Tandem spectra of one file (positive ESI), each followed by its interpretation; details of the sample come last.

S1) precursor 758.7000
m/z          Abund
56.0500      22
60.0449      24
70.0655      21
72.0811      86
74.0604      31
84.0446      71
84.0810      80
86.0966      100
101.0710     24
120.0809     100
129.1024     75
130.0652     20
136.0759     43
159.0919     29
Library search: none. No confident formula. Fragments with one fitting formula: 159.0919 C10H11N2+, 136.0759 C8H10NO+, 130.0652 C9H8N+, 129.1024 C6H13N2O+, 120.0809 C8H10N+, 101.0710 C4H9N2O+, 86.0966 C5H12N+, 84.0810 C5H10N+, 84.0446 C4H6NO+, 74.0604 C3H8NO+, 72.0811 C4H10N+, 70.0655 C4H8N+, 60.0449 C2H6NO+, 56.0500 C3H6N+. Possible markers: 159.0919 (tryptophan immonium), 136.0759 (tyrosine immonium), 130.0652 (indole methylene). Eluted at 3.9 min.

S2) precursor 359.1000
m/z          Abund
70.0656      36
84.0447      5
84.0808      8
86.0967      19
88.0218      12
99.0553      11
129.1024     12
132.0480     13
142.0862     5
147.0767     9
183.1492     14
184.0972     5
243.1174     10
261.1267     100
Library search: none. No confident formula. Fragments with one fitting formula: 147.0767 C5H11N2O3+, 129.1024 C6H13N2O+, 99.0553 C4H7N2O+, 86.0967 C5H12N+, 84.0808 C5H10N+, 84.0447 C4H6NO+, 70.0656 C4H8N+. Possible markers: 86.0967 (leucine or isoleucine immonium), 70.0656 (proline immonium). Eluted at 0.5 min.

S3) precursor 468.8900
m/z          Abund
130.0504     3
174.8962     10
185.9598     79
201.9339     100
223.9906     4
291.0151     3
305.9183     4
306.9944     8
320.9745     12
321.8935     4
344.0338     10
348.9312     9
Reads as inorganic or metal-containing ion. Eluted at 0.3 min.

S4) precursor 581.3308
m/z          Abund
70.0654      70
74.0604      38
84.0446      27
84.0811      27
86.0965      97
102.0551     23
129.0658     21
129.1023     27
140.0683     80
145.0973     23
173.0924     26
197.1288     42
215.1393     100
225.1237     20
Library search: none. No confident formula. Fragments with one fitting formula: 173.0924 C7H13N2O3+, 145.0973 C6H13N2O2+, 129.1023 C6H13N2O+, 129.0658 C5H9N2O2+, 102.0551 C4H8NO2+, 86.0965 C5H12N+, 84.0811 C5H10N+, 84.0446 C4H6NO+, 74.0604 C3H8NO+, 70.0654 C4H8N+. Possible markers: 86.0965 (leucine or isoleucine immonium), 84.0811 (lysine or pipecolate immonium), 84.0446 (glutamate or glutamine fragment). Eluted at 2.8 min.

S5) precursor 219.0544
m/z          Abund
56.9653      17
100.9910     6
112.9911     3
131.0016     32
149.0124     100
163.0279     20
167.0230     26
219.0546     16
Likely calcium adduct ion: CaC7H15O5+. Eluted at 1.3 min.

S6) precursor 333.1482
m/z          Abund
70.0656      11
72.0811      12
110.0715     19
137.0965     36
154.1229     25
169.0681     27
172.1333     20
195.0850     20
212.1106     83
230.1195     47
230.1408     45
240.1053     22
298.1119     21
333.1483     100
C14H25N2O5S+; most likely C14H24N2O5S as [M+H]+. No structure assigned. Likely class: Carboxylic acids and derivatives. Eluted at 3.0 min.
Candidates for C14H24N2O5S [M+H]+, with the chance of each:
O=C(O)CCCCCCCC1NC(C(=O)NCC(=O)O)CS1 (in silico), p=0.17
not listed, p=0.83
Peak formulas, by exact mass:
m/z 333.1483 C14H25N2O5S+ precursor
m/z 298.1119 C14H20NO4S+ loss of H2O + NH3
m/z 240.1053 C12H18NO2S+ loss of C2H7NO3
m/z 230.1408 C14H18N2O+•
m/z 212.1106 C11H18NOS+
m/z 195.0850 C11H15OS+
m/z 172.1333 C9H18NO2+
m/z 169.0681 C9H13OS+
m/z 154.1229 C9H16NO+
m/z 137.0965 C9H13O+
m/z 72.0811 C4H10N+
m/z 70.0656 C4H8N+

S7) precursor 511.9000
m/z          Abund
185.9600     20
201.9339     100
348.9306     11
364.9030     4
Reads as inorganic or metal-containing ion. Eluted at 0.3 min.

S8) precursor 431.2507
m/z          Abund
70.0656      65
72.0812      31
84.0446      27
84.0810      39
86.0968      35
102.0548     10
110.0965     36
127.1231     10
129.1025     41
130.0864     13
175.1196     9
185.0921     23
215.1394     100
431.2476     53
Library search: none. Formula candidates: C19H35N4O7+ 0.12. Fragments with one fitting formula: 130.0864 C6H12NO2+, 129.1025 C6H13N2O+, 127.1231 C7H15N2+, 110.0965 C7H12N+, 102.0548 C4H8NO2+, 86.0968 C5H12N+, 84.0810 C5H10N+, 84.0446 C4H6NO+, 72.0812 C4H10N+, 70.0656 C4H8N+. Possible markers: 86.0968 (leucine or isoleucine immonium), 84.0810 (lysine or pipecolate immonium), 84.0446 (glutamate or glutamine fragment). Eluted at 0.4 min.

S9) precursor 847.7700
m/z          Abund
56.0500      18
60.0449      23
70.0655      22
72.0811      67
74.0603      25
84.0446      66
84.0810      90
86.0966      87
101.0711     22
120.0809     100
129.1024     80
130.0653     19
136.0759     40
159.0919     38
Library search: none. No confident formula. Fragments with one fitting formula: 159.0919 C10H11N2+, 136.0759 C8H10NO+, 130.0653 C9H8N+, 129.1024 C6H13N2O+, 120.0809 C8H10N+, 101.0711 C4H9N2O+, 86.0966 C5H12N+, 84.0810 C5H10N+, 84.0446 C4H6NO+, 74.0603 C3H8NO+, 72.0811 C4H10N+, 70.0655 C4H8N+, 60.0449 C2H6NO+, 56.0500 C3H6N+. Possible markers: 159.0919 (tryptophan immonium), 136.0759 (tyrosine immonium), 130.0653 (indole methylene). Eluted at 3.9 min.

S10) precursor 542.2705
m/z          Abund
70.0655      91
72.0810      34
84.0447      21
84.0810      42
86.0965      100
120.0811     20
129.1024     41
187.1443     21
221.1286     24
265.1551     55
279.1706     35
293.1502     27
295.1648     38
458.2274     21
C25H40N3O10+; most likely C25H39N3O10 as [M+H]+. No structure assigned. Likely class: Carboxylic acids and derivatives. Eluted at 2.7 min.
Candidates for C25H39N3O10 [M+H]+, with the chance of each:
CCC(C)C(NC(=O)C(NCC(=O)C(O)C(O)C(O)CO)C(C)O)C(=O)NC(Cc1ccccc1)C(=O)O (in silico), p=0.17
not listed, p=0.83
Peak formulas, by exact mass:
m/z 458.2274 C24H32N3O6+ loss of CH8O4
m/z 295.1648 C15H23N2O4+
m/z 293.1502 C15H21N2O4+
m/z 279.1706 C15H23N2O3+
m/z 265.1551 C14H21N2O3+
m/z 221.1286 C12H17N2O2+
m/z 187.1443 C9H19N2O2+
m/z 129.1024 C6H13N2O+
m/z 120.0811 C8H10N+
m/z 86.0965 C5H12N+
m/z 84.0810 C5H10N+
m/z 84.0447 C4H6NO+
m/z 72.0810 C4H10N+
m/z 70.0655 C4H8N+

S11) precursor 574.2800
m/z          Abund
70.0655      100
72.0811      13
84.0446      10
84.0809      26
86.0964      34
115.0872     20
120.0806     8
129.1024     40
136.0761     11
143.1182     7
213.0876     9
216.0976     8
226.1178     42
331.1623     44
C23H40N7O10+; most likely C23H39N7O10 as [M+H]+. No structure assigned. Likely class: Polypeptides. Eluted at 2.7 min.
Peak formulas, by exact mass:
m/z 331.1623 C13H23N4O6+
m/z 226.1178 C8H14N6O2+•
m/z 216.0976 C8H14N3O4+
m/z 213.0876 C9H13N2O4+
m/z 143.1182 C7H15N2O+
m/z 136.0761 C8H10NO+
m/z 129.1024 C6H13N2O+
m/z 120.0806 C8H10N+
m/z 115.0872 C5H11N2O+
m/z 86.0964 C5H12N+
m/z 84.0809 C5H10N+
m/z 84.0446 C4H6NO+
m/z 72.0811 C4H10N+
m/z 70.0655 C4H8N+

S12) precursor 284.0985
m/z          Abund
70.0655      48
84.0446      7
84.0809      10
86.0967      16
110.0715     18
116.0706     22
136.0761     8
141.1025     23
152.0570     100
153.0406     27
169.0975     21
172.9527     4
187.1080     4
[M+H]+ of C10H13N5O5; best candidate, uncertain: Guanosine, Nc1nc2c(ncn2C2OC(CO)C(O)C2O)c(=O)[nH]1. Likely class: Purine nucleosides. Eluted at 0.4 min.
Candidates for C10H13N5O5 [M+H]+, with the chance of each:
Guanosine, Nc1nc2c(ncn2C2OC(CO)C(O)C2O)c(=O)[nH]1, p=0.66
not listed, p=0.34
Peak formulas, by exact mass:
m/z 169.0975 C8H13N2O2+
m/z 153.0406 C5H5N4O2+
m/z 152.0570 C5H6N5O+
m/z 141.1025 C7H13N2O+
m/z 136.0761 C8H10NO+
m/z 116.0706 C5H10NO2+
m/z 110.0715 C5H8N3+
m/z 84.0809 C5H10N+
m/z 84.0446 C4H6NO+
m/z 70.0655 C4H8N+

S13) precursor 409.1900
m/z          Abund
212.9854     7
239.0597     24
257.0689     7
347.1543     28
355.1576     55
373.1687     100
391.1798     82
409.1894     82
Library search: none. No confident formula. Losses from the precursor: H2O to 391.1798, 2 H2O to 373.1687, 3 H2O to 355.1576. Eluted at 3.9 min.

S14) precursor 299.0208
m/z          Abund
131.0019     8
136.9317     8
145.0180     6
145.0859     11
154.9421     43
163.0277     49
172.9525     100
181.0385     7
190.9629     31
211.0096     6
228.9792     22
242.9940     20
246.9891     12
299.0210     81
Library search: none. No confident formula. Eluted at 1.3 min.

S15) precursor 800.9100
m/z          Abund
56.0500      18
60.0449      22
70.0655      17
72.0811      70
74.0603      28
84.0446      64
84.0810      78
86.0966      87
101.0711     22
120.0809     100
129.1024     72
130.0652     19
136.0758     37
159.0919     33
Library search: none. No confident formula. Fragments with one fitting formula: 159.0919 C10H11N2+, 136.0758 C8H10NO+, 130.0652 C9H8N+, 129.1024 C6H13N2O+, 120.0809 C8H10N+, 101.0711 C4H9N2O+, 86.0966 C5H12N+, 84.0810 C5H10N+, 84.0446 C4H6NO+, 74.0603 C3H8NO+, 72.0811 C4H10N+, 70.0655 C4H8N+, 60.0449 C2H6NO+, 56.0500 C3H6N+. Possible markers: 159.0919 (tryptophan immonium), 136.0758 (tyrosine immonium), 130.0652 (indole methylene). Eluted at 3.9 min.

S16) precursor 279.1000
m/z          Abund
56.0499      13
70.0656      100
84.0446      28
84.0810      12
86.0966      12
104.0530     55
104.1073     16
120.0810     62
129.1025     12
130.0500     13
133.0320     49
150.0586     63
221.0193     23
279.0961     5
[M+H]+ of C10H18N2O5S; a weak lead is gamma-Glutamylmethionine, CSCCC(NC(=O)CCC(N)C(=O)O)C(=O)O or something close to it. Likely class: Carboxylic acids and derivatives. Eluted at 0.5 min.
Candidates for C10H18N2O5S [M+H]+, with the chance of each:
gamma-Glutamylmethionine, CSCCC(NC(=O)CCC(N)C(=O)O)C(=O)O, p=0.14
not listed, p=0.86
Peak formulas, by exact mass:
m/z 150.0586 C5H12NO2S+
m/z 133.0320 C5H9O2S+
m/z 130.0500 C5H8NO3+
m/z 129.1025 C6H13N2O+
m/z 120.0810 C8H10N+
m/z 104.1073 C5H14NO+
m/z 104.0530 C4H10NS+
m/z 86.0966 C5H12N+
m/z 84.0810 C5H10N+
m/z 84.0446 C4H6NO+
m/z 70.0656 C4H8N+
m/z 56.0499 C3H6N+

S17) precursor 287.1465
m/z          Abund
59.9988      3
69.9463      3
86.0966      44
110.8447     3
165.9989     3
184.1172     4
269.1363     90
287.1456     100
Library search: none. No confident formula. Losses from the precursor: H2O to 269.1363. Fragments with one fitting formula: 86.0966 C5H12N+. Possible markers: 86.0966 (leucine or isoleucine immonium). Eluted at 3.1 min.

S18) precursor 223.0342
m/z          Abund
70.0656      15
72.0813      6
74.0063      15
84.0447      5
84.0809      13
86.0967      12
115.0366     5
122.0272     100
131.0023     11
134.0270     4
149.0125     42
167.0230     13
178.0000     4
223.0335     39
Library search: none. No confident formula. Eluted at 0.3 min.

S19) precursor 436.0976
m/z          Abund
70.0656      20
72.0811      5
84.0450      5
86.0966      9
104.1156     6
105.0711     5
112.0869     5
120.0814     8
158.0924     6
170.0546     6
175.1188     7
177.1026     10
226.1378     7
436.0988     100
Tentative composition C16H19N3NaO10+. This ion alone may not settle the call. Eluted at 0.5 min.
Peak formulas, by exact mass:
m/z 436.0988 C16H19N3NaO10+ precursor
m/z 177.1026 C10H13N2O+
m/z 170.0546 C4H9N3NaO3+
m/z 158.0924 C6H12N3O2+
m/z 120.0814 C8H10N+
m/z 112.0869 C5H10N3+
m/z 86.0966 C5H12N+
m/z 84.0450 C4H6NO+
m/z 72.0811 C4H10N+
m/z 70.0656 C4H8N+

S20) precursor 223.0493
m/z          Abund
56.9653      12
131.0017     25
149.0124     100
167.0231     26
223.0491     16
Likely calcium adduct ion: CaC6H15O6+. Eluted at 1.3 min.

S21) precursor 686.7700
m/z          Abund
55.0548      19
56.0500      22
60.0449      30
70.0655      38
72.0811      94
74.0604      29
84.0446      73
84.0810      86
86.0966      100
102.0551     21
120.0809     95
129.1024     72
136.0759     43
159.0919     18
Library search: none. No confident formula. Fragments with one fitting formula: 159.0919 C10H11N2+, 136.0759 C8H10NO+, 129.1024 C6H13N2O+, 120.0809 C8H10N+, 102.0551 C4H8NO2+, 86.0966 C5H12N+, 84.0810 C5H10N+, 84.0446 C4H6NO+, 74.0604 C3H8NO+, 72.0811 C4H10N+, 70.0655 C4H8N+, 60.0449 C2H6NO+, 56.0500 C3H6N+, 55.0548 C4H7+. Possible markers: 159.0919 (tryptophan immonium), 136.0759 (tyrosine immonium), 120.0809 (phenylalanine immonium). Eluted at 3.9 min.

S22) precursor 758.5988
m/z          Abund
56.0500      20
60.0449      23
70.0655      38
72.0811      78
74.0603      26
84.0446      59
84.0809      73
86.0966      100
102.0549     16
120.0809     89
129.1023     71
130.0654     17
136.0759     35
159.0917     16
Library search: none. No confident formula. Fragments with one fitting formula: 159.0917 C10H11N2+, 136.0759 C8H10NO+, 130.0654 C9H8N+, 129.1023 C6H13N2O+, 120.0809 C8H10N+, 102.0549 C4H8NO2+, 86.0966 C5H12N+, 84.0809 C5H10N+, 84.0446 C4H6NO+, 74.0603 C3H8NO+, 72.0811 C4H10N+, 70.0655 C4H8N+, 60.0449 C2H6NO+, 56.0500 C3H6N+. Possible markers: 159.0917 (tryptophan immonium), 136.0759 (tyrosine immonium), 130.0654 (indole methylene). Eluted at 4.0 min.

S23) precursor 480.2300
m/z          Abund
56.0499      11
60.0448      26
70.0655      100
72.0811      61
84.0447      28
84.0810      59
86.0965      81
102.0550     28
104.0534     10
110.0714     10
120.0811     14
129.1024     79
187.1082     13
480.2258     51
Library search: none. Formula candidates: C18H34N5O10+ 0.29. Fragments with one fitting formula: 129.1024 C6H13N2O+, 120.0811 C8H10N+, 110.0714 C5H8N3+, 102.0550 C4H8NO2+, 86.0965 C5H12N+, 84.0810 C5H10N+, 84.0447 C4H6NO+, 72.0811 C4H10N+, 70.0655 C4H8N+, 60.0448 C2H6NO+, 56.0499 C3H6N+. Possible markers: 86.0965 (leucine or isoleucine immonium), 84.0810 (lysine or pipecolate immonium), 84.0447 (glutamate or glutamine fragment). Eluted at 2.8 min.

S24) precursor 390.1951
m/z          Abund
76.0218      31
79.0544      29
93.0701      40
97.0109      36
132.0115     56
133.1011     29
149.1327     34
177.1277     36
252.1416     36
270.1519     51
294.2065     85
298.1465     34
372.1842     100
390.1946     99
Tentative composition C18H32NO6S+. Eluted at 3.5 min.
Peak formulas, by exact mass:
m/z 390.1946 C18H32NO6S+ precursor
m/z 372.1842 C18H30NO5S+ loss of H2O
m/z 298.1465 C15H24NO3S+ loss of C3H8O3
m/z 294.2065 C17H28NO3+ loss of CH4O3S
m/z 270.1519 C14H24NO2S+
m/z 252.1416 C14H22NOS+
m/z 177.1277 C12H17O+
m/z 149.1327 C11H17+
m/z 133.1011 C10H13+
m/z 132.0115 C4H6NO2S+
m/z 97.0109 C5H5S+
m/z 93.0701 C7H9+
m/z 79.0544 C6H7+
m/z 76.0218 C2H6NS+

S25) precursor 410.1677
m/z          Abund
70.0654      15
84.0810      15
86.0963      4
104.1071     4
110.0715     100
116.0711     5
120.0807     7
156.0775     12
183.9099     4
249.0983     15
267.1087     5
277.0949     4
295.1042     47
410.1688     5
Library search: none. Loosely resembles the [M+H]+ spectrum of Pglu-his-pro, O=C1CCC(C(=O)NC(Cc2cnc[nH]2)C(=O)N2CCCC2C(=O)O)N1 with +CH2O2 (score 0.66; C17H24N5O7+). Formula candidates: C17H24N5O7+ 0.20. Fragments with one fitting formula: 120.0807 C8H10N+, 110.0715 C5H8N3+, 84.0810 C5H10N+, 70.0654 C4H8N+. Possible markers: 110.0715 (histidine immonium). Eluted at 0.4 min.

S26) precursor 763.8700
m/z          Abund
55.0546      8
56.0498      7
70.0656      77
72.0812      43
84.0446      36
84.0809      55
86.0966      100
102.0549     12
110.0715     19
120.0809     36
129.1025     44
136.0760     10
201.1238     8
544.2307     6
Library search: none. No confident formula. Fragments with one fitting formula: 136.0760 C8H10NO+, 129.1025 C6H13N2O+, 120.0809 C8H10N+, 110.0715 C5H8N3+, 102.0549 C4H8NO2+, 86.0966 C5H12N+, 84.0809 C5H10N+, 84.0446 C4H6NO+, 72.0812 C4H10N+, 70.0656 C4H8N+, 56.0498 C3H6N+, 55.0546 C4H7+. Possible markers: 120.0809 (phenylalanine immonium), 110.0715 (histidine immonium), 86.0966 (leucine or isoleucine immonium). Eluted at 3.7 min.

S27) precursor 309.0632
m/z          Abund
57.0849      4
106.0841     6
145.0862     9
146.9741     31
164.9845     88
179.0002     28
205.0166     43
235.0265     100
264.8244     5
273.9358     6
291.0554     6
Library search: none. Formula candidates: C13H14N2O5P+ 0.87; C14H14ClN2O4+ 0.08. Top candidate: [M+H]+ of C13H13N2O5P. Fragments with one fitting formula: 145.0862 C7H13O3+. Eluted at 1.3 min.

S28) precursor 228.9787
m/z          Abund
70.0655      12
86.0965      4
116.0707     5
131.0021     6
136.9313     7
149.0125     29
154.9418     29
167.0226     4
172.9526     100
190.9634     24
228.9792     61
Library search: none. No confident formula. Losses from the precursor: HPO3 to 149.0125. Eluted at 0.9 min.

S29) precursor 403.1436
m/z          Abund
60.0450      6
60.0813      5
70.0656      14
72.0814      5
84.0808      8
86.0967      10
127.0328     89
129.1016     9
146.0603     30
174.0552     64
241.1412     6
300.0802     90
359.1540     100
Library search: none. Formula candidates: C19H23N4O4S+ 0.83. Top candidate: [M+H]+ of C19H22N4O4S. Assuming C19H23N4O4S+: main product ions: 359.1540 C18H23N4O2S+, 300.0802 C15H14N3O2S+, 174.0552 C10H8NO2+, 146.0603 C9H8NO+, 129.1016 C6H13N2O+, 127.0328 C5H7N2S+, 86.0967 C5H12N+, 84.0808 C5H10N+, 72.0814 C4H10N+, 70.0656 C4H8N+, 60.0813 C3H10N+, 60.0450 C2H6NO+. Losses from the precursor: CO2 to 359.1540. Eluted at 0.6 min.

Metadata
Organism or sample type: Mus musculus
Instrument: Q Exactive
Study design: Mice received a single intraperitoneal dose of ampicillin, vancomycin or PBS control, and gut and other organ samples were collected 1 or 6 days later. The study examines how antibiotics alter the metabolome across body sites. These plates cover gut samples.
Extract: methanol-water (1:1)
Method: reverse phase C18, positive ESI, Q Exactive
Material: ileum
Study: ABX 3D Mouse Plates 1-16
